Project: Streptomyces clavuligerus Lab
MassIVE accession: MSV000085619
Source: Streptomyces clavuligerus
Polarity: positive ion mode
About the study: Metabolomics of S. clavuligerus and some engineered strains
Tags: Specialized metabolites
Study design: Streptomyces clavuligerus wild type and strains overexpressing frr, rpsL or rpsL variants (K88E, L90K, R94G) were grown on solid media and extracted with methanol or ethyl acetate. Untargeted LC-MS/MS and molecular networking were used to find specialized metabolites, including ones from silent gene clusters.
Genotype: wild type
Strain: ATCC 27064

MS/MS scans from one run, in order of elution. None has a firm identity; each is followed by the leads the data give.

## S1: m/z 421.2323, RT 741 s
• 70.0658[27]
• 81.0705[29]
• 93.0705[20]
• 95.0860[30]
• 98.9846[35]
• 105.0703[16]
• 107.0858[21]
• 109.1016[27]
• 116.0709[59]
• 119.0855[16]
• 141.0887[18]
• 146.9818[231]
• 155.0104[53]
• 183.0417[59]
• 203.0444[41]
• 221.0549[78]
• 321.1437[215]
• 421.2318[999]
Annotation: By mass alone: 119.0855 C9H11+, 116.0709 C5H10NO2+, 109.1016 C8H13+, 107.0858 C8H11+, 105.0703 C8H9+, 95.0860 C7H11+.

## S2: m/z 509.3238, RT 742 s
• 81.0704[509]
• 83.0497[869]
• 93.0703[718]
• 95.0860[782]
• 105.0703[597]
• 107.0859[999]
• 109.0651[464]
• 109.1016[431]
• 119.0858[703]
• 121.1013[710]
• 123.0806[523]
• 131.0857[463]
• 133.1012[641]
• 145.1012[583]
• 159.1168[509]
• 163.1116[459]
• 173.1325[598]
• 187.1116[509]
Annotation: Ion formula probably C32H45O5+.
Annotated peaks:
  81.0704 C6H9+
  83.0497 C5H7O+
  93.0703 C7H9+
  95.0860 C7H11+
  105.0703 C8H9+
  107.0859 C8H11+
  109.0651 C7H9O+
  109.1016 C8H13+
  119.0858 C9H11+
  121.1013 C9H13+
  123.0806 C8H11O+
  131.0857 C10H11+
  133.1012 C10H13+
  145.1012 C11H13+
  159.1168 C12H15+
  163.1116 C11H15O+
  173.1325 C13H17+
  187.1116 C13H15O+

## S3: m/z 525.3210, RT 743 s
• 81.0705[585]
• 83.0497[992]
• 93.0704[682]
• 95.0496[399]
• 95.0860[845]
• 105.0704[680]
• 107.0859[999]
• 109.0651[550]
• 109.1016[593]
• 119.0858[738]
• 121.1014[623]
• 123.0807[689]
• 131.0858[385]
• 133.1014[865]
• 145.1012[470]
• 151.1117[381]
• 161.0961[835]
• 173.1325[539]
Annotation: Ion formula probably C32H45O6+.
Annotated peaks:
  81.0705 C6H9+
  83.0497 C5H7O+
  93.0704 C7H9+
  95.0496 C6H7O+
  95.0860 C7H11+
  105.0704 C8H9+
  107.0859 C8H11+
  109.0651 C7H9O+
  109.1016 C8H13+
  119.0858 C9H11+
  121.1014 C9H13+
  123.0807 C8H11O+
  131.0858 C10H11+
  133.1014 C10H13+
  145.1012 C11H13+
  151.1117 C10H15O+
  161.0961 C11H13O+
  173.1325 C13H17+

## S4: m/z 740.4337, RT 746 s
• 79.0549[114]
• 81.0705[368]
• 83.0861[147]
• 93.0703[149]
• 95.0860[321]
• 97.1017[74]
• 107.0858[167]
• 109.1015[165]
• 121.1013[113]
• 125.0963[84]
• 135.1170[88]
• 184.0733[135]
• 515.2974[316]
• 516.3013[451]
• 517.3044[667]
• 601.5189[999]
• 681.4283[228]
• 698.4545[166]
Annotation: Ion formula probably C40H63NNaO10+. This ion alone may not settle the call.
Annotated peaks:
  79.0549 C6H7+
  81.0705 C6H9+
  83.0861 C6H11+
  93.0703 C7H9+
  95.0860 C7H11+
  97.1017 C7H13+
  107.0858 C8H11+
  109.1015 C8H13+
  121.1013 C9H13+
  125.0963 C8H13O+
  135.1170 C10H15+
  184.0733 C10H11NNaO+
  515.2974 C28H44NaO7+
  517.3044 C29H43NO7+•

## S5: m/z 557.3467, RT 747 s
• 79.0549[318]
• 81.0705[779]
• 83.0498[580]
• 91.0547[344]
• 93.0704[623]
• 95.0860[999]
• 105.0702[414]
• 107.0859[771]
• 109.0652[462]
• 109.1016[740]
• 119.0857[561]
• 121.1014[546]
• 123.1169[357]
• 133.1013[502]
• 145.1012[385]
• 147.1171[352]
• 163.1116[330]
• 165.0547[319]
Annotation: C33H49O7+; most likely C33H48O7 as [M+H]+. No structure assigned. This scan alone may not settle the call.
Annotated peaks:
  79.0549 C6H7+
  81.0705 C6H9+
  83.0498 C5H7O+
  91.0547 C7H7+
  93.0704 C7H9+
  95.0860 C7H11+
  105.0702 C8H9+
  107.0859 C8H11+
  109.0652 C7H9O+
  109.1016 C8H13+
  119.0857 C9H11+
  121.1014 C9H13+
  123.1169 C9H15+
  133.1013 C10H13+
  145.1012 C11H13+
  147.1171 C11H15+
  163.1116 C11H15O+
  165.0547 C9H9O3+

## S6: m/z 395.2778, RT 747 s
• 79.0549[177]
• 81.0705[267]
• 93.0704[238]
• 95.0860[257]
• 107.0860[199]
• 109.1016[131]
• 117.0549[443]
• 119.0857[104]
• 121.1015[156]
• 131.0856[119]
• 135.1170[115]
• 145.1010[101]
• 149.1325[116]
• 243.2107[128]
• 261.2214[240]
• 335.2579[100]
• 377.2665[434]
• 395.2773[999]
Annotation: C23H39O5+; most likely C23H38O5 as [M+H]+. No structure assigned.
Annotated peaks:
  79.0549 C6H7+
  81.0705 C6H9+
  93.0704 C7H9+
  95.0860 C7H11+
  107.0860 C8H11+
  109.1016 C8H13+
  117.0549 C5H9O3+
  119.0857 C9H11+
  121.1015 C9H13+
  131.0856 C10H11+
  135.1170 C10H15+
  145.1010 C11H13+
  149.1325 C11H17+
  243.2107 C18H27+ loss of C5H12O5
  261.2214 C18H29O+ loss of C5H10O4
  335.2579 C21H35O3+ loss of C2H4O2
  395.2773 C23H39O5+ precursor

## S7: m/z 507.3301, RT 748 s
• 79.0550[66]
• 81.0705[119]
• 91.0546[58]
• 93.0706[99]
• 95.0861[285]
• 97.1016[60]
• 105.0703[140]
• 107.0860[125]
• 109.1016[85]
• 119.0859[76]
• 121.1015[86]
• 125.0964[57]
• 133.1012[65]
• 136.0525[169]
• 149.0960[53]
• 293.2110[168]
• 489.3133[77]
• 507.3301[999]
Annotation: By mass alone: 149.0960 C10H13O+, 133.1012 C10H13+, 125.0964 C8H13O+, 121.1015 C9H13+, 119.0859 C9H11+, 109.1016 C8H13+, 107.0860 C8H11+, 105.0703 C8H9+, 97.1016 C7H13+, 95.0861 C7H11+, 91.0546 C7H7+. Formula candidates: C29H47O7+, score 0.11.

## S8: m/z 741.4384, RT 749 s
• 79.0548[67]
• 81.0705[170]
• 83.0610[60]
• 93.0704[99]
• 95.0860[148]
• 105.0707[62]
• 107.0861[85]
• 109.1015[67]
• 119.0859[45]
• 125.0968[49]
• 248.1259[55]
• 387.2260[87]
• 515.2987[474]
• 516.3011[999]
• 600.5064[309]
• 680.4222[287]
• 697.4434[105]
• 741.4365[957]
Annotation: By mass alone: 109.1015 C8H13+, 107.0861 C8H11+, 95.0860 C7H11+, 93.0704 C7H9+, 83.0610 C4H7N2+.

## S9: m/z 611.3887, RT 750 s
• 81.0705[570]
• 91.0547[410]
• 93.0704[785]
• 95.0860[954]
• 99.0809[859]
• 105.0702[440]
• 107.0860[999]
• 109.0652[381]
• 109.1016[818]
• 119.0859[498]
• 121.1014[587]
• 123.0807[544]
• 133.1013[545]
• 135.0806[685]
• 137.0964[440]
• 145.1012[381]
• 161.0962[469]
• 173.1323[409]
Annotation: By mass alone: 173.1323 C13H17+, 145.1012 C11H13+, 137.0964 C9H13O+, 135.0806 C9H11O+, 133.1013 C10H13+, 123.0807 C8H11O+, 121.1014 C9H13+, 119.0859 C9H11+, 109.1016 C8H13+, 109.0652 C7H9O+, 107.0860 C8H11+, 105.0702 C8H9+, 99.0809 C6H11O+, 95.0860 C7H11+, 93.0704 C7H9+, 91.0547 C7H7+. Formula candidates: C44H51O2+, score 0.45.

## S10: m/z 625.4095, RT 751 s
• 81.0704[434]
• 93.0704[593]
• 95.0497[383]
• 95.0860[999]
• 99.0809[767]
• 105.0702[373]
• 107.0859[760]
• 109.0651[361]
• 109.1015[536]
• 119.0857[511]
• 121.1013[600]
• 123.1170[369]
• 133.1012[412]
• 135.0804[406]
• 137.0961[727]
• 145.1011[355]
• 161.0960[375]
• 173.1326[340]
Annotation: Formula candidates: C38H57O7+, score 0.81. Top candidate: [M+H]+ of C38H56O7. Assuming C38H57O7+: fragments: 173.1326 C13H17+, 161.0960 C11H13O+, 145.1011 C11H13+, 137.0961 C9H13O+, 135.0804 C9H11O+, 133.1012 C10H13+, 123.1170 C9H15+, 121.1013 C9H13+, 119.0857 C9H11+, 109.1015 C8H13+, 109.0651 C7H9O+, 107.0859 C8H11+, 105.0702 C8H9+, 99.0809 C6H11O+, 95.0860 C7H11+, 95.0497 C6H7O+, 93.0704 C7H9+, 81.0704 C6H9+.

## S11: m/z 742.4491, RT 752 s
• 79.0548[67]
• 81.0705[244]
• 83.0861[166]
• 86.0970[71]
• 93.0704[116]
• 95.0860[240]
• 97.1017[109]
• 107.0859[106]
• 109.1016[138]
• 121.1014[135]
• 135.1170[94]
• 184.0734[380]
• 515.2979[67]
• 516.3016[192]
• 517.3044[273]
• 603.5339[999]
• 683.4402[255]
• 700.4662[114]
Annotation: By mass alone: 135.1170 C10H15+, 121.1014 C9H13+, 109.1016 C8H13+, 107.0859 C8H11+, 97.1017 C7H13+, 95.0860 C7H11+, 93.0704 C7H9+, 83.0861 C6H11+, 79.0548 C6H7+.

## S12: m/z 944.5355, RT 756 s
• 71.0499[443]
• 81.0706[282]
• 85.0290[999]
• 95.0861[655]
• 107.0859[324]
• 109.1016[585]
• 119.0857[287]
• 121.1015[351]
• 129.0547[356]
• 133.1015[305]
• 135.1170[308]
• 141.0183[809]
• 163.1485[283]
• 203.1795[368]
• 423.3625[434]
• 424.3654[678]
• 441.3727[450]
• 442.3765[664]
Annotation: By mass alone: 163.1485 C12H19+, 141.0183 C6H5O4+, 135.1170 C10H15+, 133.1015 C10H13+, 129.0547 C6H9O3+, 121.1015 C9H13+, 119.0857 C9H11+, 109.1016 C8H13+, 107.0859 C8H11+, 95.0861 C7H11+, 85.0290 C4H5O2+.

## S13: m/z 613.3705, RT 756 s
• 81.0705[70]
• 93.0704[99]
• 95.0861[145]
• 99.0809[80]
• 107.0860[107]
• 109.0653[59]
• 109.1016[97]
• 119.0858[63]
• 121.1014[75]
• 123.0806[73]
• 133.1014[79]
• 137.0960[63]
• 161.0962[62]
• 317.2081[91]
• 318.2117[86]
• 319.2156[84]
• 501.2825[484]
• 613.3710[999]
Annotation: By mass alone: 137.0960 C9H13O+, 133.1014 C10H13+, 123.0806 C8H11O+, 121.1014 C9H13+, 119.0858 C9H11+, 109.1016 C8H13+, 109.0653 C7H9O+, 107.0860 C8H11+, 99.0809 C6H11O+, 95.0861 C7H11+, 93.0704 C7H9+.

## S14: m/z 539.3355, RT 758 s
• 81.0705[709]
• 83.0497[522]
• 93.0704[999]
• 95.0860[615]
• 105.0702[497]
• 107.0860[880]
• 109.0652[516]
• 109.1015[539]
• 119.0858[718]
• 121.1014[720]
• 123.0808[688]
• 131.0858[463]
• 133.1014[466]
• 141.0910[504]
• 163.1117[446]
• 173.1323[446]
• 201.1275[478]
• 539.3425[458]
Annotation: Ion formula probably C33H47O6+.
Annotated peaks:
  81.0705 C6H9+
  83.0497 C5H7O+
  93.0704 C7H9+
  95.0860 C7H11+
  105.0702 C8H9+
  107.0860 C8H11+
  109.0652 C7H9O+
  109.1015 C8H13+
  119.0858 C9H11+
  121.1014 C9H13+
  123.0808 C8H11O+
  131.0858 C10H11+
  133.1014 C10H13+
  141.0910 C8H13O2+
  163.1117 C11H15O+
  173.1323 C13H17+
  201.1275 C14H17O+
  539.3425 C33H47O6+ precursor

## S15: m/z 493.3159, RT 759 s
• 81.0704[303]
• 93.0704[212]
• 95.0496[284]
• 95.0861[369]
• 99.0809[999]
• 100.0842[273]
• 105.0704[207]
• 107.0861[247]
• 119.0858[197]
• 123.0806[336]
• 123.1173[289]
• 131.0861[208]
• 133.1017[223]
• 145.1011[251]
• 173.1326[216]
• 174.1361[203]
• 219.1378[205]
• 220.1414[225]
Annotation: Ion formula probably C28H45O7+.
Annotated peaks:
  81.0704 C6H9+
  93.0704 C7H9+
  95.0496 C6H7O+
  95.0861 C7H11+
  99.0809 C6H11O+
  105.0704 C8H9+
  107.0861 C8H11+
  119.0858 C9H11+
  123.0806 C8H11O+
  123.1173 C9H15+
  131.0861 C10H11+
  133.1017 C10H13+
  145.1011 C11H13+
  173.1326 C13H17+
  219.1378 C14H19O2+

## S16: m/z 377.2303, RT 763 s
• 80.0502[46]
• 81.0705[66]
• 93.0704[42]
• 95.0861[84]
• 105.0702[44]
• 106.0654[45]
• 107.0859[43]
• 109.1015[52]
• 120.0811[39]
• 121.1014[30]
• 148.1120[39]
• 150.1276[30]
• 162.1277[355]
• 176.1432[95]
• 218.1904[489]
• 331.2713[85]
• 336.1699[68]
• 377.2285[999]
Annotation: By mass alone: 162.1277 C11H16N+, 150.1276 C10H16N+, 148.1120 C10H14N+, 121.1014 C9H13+, 120.0811 C8H10N+, 109.1015 C8H13+, 107.0859 C8H11+, 106.0654 C7H8N+, 105.0702 C8H9+, 93.0704 C7H9+.

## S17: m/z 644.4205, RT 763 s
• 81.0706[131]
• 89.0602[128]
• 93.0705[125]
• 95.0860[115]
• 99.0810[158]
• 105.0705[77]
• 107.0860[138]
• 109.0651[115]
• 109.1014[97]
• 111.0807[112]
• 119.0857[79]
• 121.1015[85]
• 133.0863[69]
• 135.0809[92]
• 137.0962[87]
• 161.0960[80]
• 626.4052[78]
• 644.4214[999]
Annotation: By mass alone: 161.0960 C11H13O+, 137.0962 C9H13O+, 135.0809 C9H11O+, 133.0863 C6H13O3+, 121.1015 C9H13+, 119.0857 C9H11+, 111.0807 C7H11O+, 109.1014 C8H13+, 109.0651 C7H9O+, 107.0860 C8H11+, 99.0810 C6H11O+, 95.0860 C7H11+, 89.0602 C4H9O2+.

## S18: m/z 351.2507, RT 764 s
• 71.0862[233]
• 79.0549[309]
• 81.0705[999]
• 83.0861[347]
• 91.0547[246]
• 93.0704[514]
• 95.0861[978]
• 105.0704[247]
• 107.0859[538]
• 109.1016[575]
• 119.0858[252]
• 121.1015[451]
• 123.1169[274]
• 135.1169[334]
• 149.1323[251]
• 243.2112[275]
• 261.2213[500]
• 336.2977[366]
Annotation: Ion formula probably C21H35O4+.
Annotated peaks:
  71.0862 C5H11+
  79.0549 C6H7+
  81.0705 C6H9+
  83.0861 C6H11+
  91.0547 C7H7+
  93.0704 C7H9+
  95.0861 C7H11+
  105.0704 C8H9+
  107.0859 C8H11+
  109.1016 C8H13+
  119.0858 C9H11+
  121.1015 C9H13+
  123.1169 C9H15+
  135.1169 C10H15+
  149.1323 C11H17+
  243.2112 C18H27+ loss of C3H8O4
  261.2213 C18H29O+ loss of C3H6O3

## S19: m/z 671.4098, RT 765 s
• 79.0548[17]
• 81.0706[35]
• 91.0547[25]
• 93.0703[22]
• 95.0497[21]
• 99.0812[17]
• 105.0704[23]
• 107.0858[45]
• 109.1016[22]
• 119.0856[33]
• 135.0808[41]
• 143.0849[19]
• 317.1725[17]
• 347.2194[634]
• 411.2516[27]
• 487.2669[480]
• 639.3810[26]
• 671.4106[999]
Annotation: By mass alone: 135.0808 C9H11O+, 119.0856 C9H11+, 107.0858 C8H11+.

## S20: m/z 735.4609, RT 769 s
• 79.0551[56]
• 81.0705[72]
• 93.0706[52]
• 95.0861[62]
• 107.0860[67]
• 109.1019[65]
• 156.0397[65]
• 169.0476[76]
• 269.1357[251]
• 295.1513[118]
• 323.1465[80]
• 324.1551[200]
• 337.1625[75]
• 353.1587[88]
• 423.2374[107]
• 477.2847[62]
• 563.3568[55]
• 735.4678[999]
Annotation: By mass alone: 107.0860 C8H11+.

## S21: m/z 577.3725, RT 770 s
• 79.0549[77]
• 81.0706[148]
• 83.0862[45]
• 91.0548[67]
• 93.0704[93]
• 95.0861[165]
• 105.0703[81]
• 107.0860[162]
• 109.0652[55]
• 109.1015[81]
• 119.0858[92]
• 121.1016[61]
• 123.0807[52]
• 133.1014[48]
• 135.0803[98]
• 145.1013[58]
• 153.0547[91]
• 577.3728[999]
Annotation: By mass alone: 153.0547 C8H9O3+, 145.1013 C11H13+, 135.0803 C9H11O+, 133.1014 C10H13+, 123.0807 C8H11O+, 121.1016 C9H13+, 119.0858 C9H11+, 109.1015 C8H13+, 109.0652 C7H9O+, 107.0860 C8H11+, 105.0703 C8H9+, 95.0861 C7H11+, 93.0704 C7H9+, 91.0548 C7H7+.

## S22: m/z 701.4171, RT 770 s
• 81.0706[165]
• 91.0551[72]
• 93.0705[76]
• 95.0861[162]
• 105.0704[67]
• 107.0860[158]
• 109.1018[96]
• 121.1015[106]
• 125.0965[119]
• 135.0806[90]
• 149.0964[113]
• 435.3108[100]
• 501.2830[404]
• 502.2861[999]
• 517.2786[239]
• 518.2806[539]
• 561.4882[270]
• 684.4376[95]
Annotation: By mass alone: 149.0964 C10H13O+, 135.0806 C9H11O+, 125.0965 C8H13O+, 121.1015 C9H13+, 109.1018 C8H13+, 107.0860 C8H11+, 105.0704 C8H9+, 95.0861 C7H11+, 93.0705 C7H9+.

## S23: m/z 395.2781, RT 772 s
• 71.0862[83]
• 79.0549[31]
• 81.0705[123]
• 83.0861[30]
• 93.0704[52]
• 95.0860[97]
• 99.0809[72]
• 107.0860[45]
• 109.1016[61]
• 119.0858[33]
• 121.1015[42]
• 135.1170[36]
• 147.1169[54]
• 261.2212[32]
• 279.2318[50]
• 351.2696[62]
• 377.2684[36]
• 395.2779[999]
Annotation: Ion formula C23H39O5+; adduct and structure open.
Annotated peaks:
  71.0862 C5H11+
  79.0549 C6H7+
  81.0705 C6H9+
  83.0861 C6H11+
  93.0704 C7H9+
  95.0860 C7H11+
  99.0809 C6H11O+
  107.0860 C8H11+
  109.1016 C8H13+
  119.0858 C9H11+
  121.1015 C9H13+
  135.1170 C10H15+
  147.1169 C11H15+
  261.2212 C18H29O+ loss of C5H10O4
  279.2318 C18H31O2+ loss of C5H8O3
  377.2684 C23H37O4+ loss of H2O
  395.2779 C23H39O5+ precursor

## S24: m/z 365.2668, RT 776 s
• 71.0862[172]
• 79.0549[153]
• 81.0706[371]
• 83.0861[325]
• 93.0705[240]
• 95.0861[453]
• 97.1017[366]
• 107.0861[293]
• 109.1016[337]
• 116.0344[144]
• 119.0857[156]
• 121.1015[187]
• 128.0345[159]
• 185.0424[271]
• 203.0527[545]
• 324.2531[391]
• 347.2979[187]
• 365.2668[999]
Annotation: By mass alone: 128.0345 C5H6NO3+, 121.1015 C9H13+, 119.0857 C9H11+, 116.0344 C4H6NO3+, 109.1016 C8H13+, 107.0861 C8H11+, 97.1017 C7H13+, 95.0861 C7H11+.

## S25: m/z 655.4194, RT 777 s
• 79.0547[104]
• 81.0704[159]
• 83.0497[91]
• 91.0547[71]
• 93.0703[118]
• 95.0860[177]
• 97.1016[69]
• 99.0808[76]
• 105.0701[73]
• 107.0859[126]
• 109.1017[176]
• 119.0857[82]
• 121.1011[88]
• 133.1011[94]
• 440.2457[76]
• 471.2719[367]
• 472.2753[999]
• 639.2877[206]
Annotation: By mass alone: 133.1011 C10H13+, 121.1011 C9H13+, 119.0857 C9H11+, 109.1017 C8H13+, 107.0859 C8H11+, 105.0701 C8H9+, 99.0808 C6H11O+, 97.1016 C7H13+, 95.0860 C7H11+, 93.0703 C7H9+, 91.0547 C7H7+, 81.0704 C6H9+, 79.0547 C6H7+.
